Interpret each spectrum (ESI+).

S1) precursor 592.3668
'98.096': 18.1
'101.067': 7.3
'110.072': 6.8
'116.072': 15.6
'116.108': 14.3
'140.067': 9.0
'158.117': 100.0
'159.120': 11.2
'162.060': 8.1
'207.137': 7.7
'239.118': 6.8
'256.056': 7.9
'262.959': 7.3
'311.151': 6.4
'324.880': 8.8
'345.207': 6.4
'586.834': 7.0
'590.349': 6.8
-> Small ions: 116.108 C6H14NO+, 98.096 C6H12N+. No formula scored well. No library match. Elutes at 164 s.

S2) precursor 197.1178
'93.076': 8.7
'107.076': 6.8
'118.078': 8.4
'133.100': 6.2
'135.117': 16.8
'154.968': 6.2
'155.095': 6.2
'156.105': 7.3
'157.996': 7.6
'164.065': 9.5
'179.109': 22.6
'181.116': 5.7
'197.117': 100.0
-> Likely formula C11H16O3 ([M+H]+, ion C11H17O3+). Elutes at 162 s.

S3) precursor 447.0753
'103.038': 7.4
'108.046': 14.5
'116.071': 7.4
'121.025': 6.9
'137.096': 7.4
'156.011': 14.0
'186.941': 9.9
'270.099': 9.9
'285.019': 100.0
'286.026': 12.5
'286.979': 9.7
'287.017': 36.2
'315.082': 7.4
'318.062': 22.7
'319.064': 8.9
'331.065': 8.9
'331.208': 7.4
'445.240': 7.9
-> Small ions: 116.071 C5H10NO2+, 108.046 C6H6NO+, 103.038 C4H7O3+. No formula scored well. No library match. Elutes at 98 s.

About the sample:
Organism: Homo sapiens
Mass spectrometer: impact
Method: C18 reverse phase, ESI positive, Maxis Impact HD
Clinical group: healthy
Time: day 6
Material: feces
Extract: ethanol-water (9:1)
Project: Malawi Legume Study
Tags: Stool, metabolomics
